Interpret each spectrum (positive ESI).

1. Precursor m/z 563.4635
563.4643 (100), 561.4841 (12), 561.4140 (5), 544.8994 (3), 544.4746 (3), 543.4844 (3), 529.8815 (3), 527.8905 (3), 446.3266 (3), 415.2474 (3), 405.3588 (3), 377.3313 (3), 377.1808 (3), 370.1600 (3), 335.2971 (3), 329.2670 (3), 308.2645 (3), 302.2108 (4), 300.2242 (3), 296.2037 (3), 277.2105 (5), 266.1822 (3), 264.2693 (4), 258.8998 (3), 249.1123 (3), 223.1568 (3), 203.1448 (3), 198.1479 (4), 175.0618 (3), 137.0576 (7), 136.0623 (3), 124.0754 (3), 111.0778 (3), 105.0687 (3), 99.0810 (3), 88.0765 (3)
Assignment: Fragments with one fitting formula: 105.0687 C8H9+, 99.0810 C6H11O+. tR 11.8 min.

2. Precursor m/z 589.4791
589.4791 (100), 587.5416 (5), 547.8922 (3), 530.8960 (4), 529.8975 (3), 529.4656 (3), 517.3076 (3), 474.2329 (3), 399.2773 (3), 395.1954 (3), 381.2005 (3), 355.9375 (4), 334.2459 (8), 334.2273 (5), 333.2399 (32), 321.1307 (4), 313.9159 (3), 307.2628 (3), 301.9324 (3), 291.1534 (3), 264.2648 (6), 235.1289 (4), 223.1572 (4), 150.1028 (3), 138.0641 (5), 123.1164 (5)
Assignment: Best ion formula, uncertain: C37H65O5+. A better scan would help confirm this. tR 12.2 min.

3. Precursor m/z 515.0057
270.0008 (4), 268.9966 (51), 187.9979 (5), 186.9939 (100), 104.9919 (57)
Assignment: Reads as salt cluster ion (C12H18O12Na7+). tR 12.7 min.

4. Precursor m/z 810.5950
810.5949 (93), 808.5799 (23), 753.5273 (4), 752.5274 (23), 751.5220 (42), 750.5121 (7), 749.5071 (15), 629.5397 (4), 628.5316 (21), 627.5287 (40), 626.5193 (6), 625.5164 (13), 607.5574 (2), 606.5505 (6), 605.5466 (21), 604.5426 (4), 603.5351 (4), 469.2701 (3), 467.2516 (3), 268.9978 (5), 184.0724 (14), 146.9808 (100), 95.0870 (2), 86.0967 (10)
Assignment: Best ion formula, uncertain: C46H85NO8P+. A better scan would help confirm this. tR 12.8 min.

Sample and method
Organism: Pseudomonas aeruginosa
Acquired on: impact
Sample: strain: PAO1; porcine gastric mucin % w/v: 0.5; medium: Soothill artificial sputum medium; time: 72 h; setting: static 24-well plate, 37 C
Project: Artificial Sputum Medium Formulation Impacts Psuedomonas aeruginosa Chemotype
